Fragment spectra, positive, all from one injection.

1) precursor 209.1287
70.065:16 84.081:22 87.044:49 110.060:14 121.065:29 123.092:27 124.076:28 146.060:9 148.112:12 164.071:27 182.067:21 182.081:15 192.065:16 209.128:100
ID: Tentative composition C11H17N2O2+. Confidence 0.50. Eluted at 0.5 min.
Peak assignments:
- m/z 209.128 precursor
- m/z 164.071 C9H10NO2+ loss of C2H7N
- m/z 148.112 C10H14N+ loss of CH3NO2
- m/z 146.060 C9H8NO+ loss of C2H9NO
- m/z 124.076 C7H10NO+ loss of C4H7NO
- m/z 123.092 C7H11N2+ loss of C4H6O2
- m/z 121.065 C8H9O+ loss of C3H8N2O
- m/z 110.060 C6H8NO+ loss of C5H9NO
- m/z 87.044 C4H7O2+ loss of C7H10N2
- m/z 84.081 C5H10N+ loss of C6H7NO2
- m/z 70.065 C4H8N+ loss of C7H9NO2

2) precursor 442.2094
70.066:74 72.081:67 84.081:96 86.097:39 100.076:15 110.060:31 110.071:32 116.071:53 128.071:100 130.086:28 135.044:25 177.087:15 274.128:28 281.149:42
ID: By mass alone: 130.086 C6H12NO2+, 128.071 C6H10NO2+, 116.071 C5H10NO2+, 110.060 C6H8NO+, 100.076 C5H10NO+, 86.097 C5H12N+, 84.081 C5H10N+, 72.081 C4H10N+, 70.066 C4H8N+. Often a marker: 86.097 (leucine or isoleucine immonium), 84.081 (lysine or pipecolate immonium), 70.066 (proline immonium); isomers are possible. No formula scored well. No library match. Eluted at 0.8 min.

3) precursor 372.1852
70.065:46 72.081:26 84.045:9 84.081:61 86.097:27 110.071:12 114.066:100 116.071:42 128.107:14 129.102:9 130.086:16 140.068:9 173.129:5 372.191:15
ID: C15H26N5O6+; most likely C15H25N5O6 as [M+H]+. No structure assigned. Confidence 0.74. Eluted at 0.8 min.
Peak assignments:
- m/z 372.191 precursor
- m/z 173.129 C8H17N2O2+ loss of C7H9N3O4
- m/z 130.086 C6H12NO2+
- m/z 129.102 C6H13N2O+
- m/z 128.107 C7H14NO+
- m/z 116.071 C5H10NO2+
- m/z 114.066 C4H8N3O+
- m/z 110.071 C5H8N3+
- m/z 86.097 C5H12N+
- m/z 84.081 C5H10N+
- m/z 84.045 C4H6NO+
- m/z 72.081 C4H10N+
- m/z 70.065 C4H8N+

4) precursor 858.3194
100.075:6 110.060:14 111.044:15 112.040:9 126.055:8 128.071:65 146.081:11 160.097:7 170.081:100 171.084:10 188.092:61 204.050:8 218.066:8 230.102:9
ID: By mass alone: 160.097 C7H14NO3+, 146.081 C6H12NO3+, 112.040 C5H6NO2+, 111.044 C6H7O2+. No formula scored well. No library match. Eluted at 0.6 min.

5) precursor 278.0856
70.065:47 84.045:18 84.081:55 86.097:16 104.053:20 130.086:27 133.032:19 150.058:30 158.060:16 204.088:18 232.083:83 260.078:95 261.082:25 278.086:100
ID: By mass alone: 130.086 C6H12NO2+, 86.097 C5H12N+, 84.081 C5H10N+, 84.045 C4H6NO+, 70.065 C4H8N+. Often a marker: 86.097 (leucine or isoleucine immonium), 84.081 (lysine or pipecolate immonium), 84.045 (glutamate or glutamine fragment); isomers are possible. No formula scored well. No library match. Eluted at 0.5 min.

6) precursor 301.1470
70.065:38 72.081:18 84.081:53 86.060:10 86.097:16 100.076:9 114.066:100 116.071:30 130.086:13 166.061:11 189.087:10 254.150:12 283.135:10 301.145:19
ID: By mass alone: 130.086 C6H12NO2+, 116.071 C5H10NO2+, 114.066 C4H8N3O+, 100.076 C5H10NO+, 86.097 C5H12N+, 86.060 C4H8NO+, 84.081 C5H10N+, 72.081 C4H10N+, 70.065 C4H8N+. Often a marker: 86.097 (leucine or isoleucine immonium), 84.081 (lysine or pipecolate immonium), 70.065 (proline immonium); isomers are possible. No formula scored well. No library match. Eluted at 0.5 min.

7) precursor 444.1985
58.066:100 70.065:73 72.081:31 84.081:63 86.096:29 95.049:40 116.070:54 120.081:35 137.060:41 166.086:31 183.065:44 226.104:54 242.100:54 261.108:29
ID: By mass alone: 120.081 C8H10N+, 116.070 C5H10NO2+, 95.049 C6H7O+, 86.096 C5H12N+, 84.081 C5H10N+, 72.081 C4H10N+, 70.065 C4H8N+, 58.066 C3H8N+. Often a marker: 120.081 (phenylalanine immonium), 86.096 (leucine or isoleucine immonium), 84.081 (lysine or pipecolate immonium); isomers are possible. Ranked ion formulas (unconfirmed): C20H34N3O4S2+ (score 0.14, explains 100%); C19H30N3O9+ (score 0.09, explains 100%). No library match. Eluted at 0.7 min.

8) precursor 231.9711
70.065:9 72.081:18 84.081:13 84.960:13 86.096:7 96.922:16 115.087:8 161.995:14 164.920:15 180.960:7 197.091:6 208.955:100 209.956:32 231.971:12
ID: No formula scored well. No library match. Eluted at 0.2 min.

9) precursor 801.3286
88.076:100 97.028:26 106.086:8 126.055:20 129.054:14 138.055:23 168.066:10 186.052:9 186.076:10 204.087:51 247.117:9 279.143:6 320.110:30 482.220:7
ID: By mass alone: 168.066 C8H10NO3+, 106.086 C4H12NO2+, 88.076 C4H10NO+. No formula scored well. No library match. Eluted at 0.5 min.

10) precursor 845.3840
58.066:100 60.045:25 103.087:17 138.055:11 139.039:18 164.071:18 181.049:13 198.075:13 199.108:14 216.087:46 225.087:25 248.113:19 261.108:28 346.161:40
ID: By mass alone: 138.055 C7H8NO2+, 103.087 C4H11N2O+, 60.045 C2H6NO+, 58.066 C3H8N+. No formula scored well. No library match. Eluted at 0.7 min.

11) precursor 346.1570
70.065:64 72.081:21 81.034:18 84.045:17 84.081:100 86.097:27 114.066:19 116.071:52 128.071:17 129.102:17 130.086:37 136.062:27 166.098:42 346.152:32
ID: By mass alone: 136.062 C5H6N5+, 130.086 C6H12NO2+, 128.071 C6H10NO2+, 116.071 C5H10NO2+, 86.097 C5H12N+, 84.081 C5H10N+, 84.045 C4H6NO+, 81.034 C5H5O+, 72.081 C4H10N+, 70.065 C4H8N+. Often a marker: 136.062 (protonated adenine), 86.097 (leucine or isoleucine immonium), 84.081 (lysine or pipecolate immonium); isomers are possible. No formula scored well. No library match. Eluted at 0.4 min.

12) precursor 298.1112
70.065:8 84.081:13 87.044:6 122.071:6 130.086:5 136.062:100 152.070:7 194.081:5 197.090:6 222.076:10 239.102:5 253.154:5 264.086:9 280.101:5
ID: Tentative composition C13H17N2O6+. What was isolated is the M+1 isotope of that ion. Eluted at 0.4 min.

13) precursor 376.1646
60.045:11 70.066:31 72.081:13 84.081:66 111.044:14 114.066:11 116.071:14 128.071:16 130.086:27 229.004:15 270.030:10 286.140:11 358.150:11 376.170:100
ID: By mass alone: 130.086 C6H12NO2+, 128.071 C6H10NO2+, 116.071 C5H10NO2+, 114.066 C4H8N3O+, 84.081 C5H10N+, 72.081 C4H10N+, 70.066 C4H8N+, 60.045 C2H6NO+. Often a marker: 84.081 (lysine or pipecolate immonium), 70.066 (proline immonium); isomers are possible. Ranked ion formulas (unconfirmed): C22H22N3O3+ (score 0.17, explains 70%). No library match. Eluted at 0.3 min.

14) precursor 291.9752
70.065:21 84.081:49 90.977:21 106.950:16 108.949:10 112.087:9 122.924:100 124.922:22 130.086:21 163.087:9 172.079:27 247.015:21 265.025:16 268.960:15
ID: By mass alone: 84.081 C5H10N+, 70.065 C4H8N+. Often a marker: 84.081 (lysine or pipecolate immonium), 70.065 (proline immonium); isomers are possible. No formula scored well. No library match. Eluted at 0.3 min.

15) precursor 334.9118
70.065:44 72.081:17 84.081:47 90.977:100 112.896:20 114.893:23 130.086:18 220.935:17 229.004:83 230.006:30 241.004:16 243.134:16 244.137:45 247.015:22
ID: By mass alone: 130.086 C6H12NO2+, 84.081 C5H10N+, 72.081 C4H10N+, 70.065 C4H8N+. Often a marker: 84.081 (lysine or pipecolate immonium), 70.065 (proline immonium); isomers are possible. No formula scored well. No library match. Eluted at 0.3 min.

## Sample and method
Organism or sample type: Mus musculus
Acquired on: Q Exactive
Study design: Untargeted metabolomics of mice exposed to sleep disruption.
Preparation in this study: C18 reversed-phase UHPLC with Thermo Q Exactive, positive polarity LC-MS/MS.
Treatment: sleep disruption (group not specified)
Strain: C57BL/6N
Method: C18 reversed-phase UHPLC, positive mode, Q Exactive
Study: ONR MouseStudy
Tags: Sleep disruption
